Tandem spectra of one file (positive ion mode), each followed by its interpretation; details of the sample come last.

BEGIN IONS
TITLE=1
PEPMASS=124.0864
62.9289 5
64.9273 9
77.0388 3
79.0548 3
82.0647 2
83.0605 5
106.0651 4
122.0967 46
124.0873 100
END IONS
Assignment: Best ion formula, uncertain: C6H10N3+. This spectrum alone may not be enough to confirm it. RT = 1343 s

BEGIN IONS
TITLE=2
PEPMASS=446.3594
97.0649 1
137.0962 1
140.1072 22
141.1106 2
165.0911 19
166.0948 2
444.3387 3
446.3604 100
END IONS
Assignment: Tentative formulas, best first: C23H48N3O5+ (80% of fragment height). Top candidate: [M+H]+ of C23H47N3O5. If C23H48N3O5+: fragments: 165.0911 C10H13O2+, 140.1072 C8H14NO+, 137.0962 C9H13O+, 97.0649 C6H9O+. RT = 1347 s

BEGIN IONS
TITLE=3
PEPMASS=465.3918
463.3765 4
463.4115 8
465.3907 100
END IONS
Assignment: Best ion formula, uncertain: C27H54NaO4+. A better scan would help confirm this. RT = 1358 s

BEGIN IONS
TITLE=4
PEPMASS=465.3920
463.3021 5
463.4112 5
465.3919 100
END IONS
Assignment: Best ion formula, uncertain: C27H54NaO4+. A better scan would help confirm this. RT = 1359 s

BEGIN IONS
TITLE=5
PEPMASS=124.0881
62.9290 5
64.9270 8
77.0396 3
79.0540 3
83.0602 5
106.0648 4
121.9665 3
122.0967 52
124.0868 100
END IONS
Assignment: Fragments with one fitting formula: 83.0602 C4H7N2+, 79.0540 C6H7+. RT = 1360 s

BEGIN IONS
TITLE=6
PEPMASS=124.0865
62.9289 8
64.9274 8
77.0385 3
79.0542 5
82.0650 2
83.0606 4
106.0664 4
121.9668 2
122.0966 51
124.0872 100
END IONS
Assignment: Best ion formula, uncertain: C6H10N3+. This spectrum alone may not be enough to confirm it. RT = 1361 s

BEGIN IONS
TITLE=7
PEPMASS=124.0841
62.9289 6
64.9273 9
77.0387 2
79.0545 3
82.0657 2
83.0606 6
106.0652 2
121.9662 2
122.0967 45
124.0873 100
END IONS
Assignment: Unassigned. RT = 1367 s

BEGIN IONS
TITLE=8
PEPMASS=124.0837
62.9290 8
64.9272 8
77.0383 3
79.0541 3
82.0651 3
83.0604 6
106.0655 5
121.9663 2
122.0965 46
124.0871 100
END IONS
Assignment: Not annotated. RT = 1369 s

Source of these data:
Sample origin: Pseudo-nitzschia multistriata
Mass spectrometer: Bruker Daltonics maXis series
Preparation in this study: Cells filtered, lyophilized, sequentially extracted with dichloromethane, dichloromethane:methanol 1:1 and methanol; C18 UPLC, water/acetonitrile with formic acid, positive ESI, Bruker maXis QToF data-dependent MS/MS.
Study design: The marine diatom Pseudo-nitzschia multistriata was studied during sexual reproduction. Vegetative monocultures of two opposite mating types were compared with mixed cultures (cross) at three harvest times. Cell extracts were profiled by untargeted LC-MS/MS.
Medium: artificial sea water
Material: cell pellet endo-metabolites
Study: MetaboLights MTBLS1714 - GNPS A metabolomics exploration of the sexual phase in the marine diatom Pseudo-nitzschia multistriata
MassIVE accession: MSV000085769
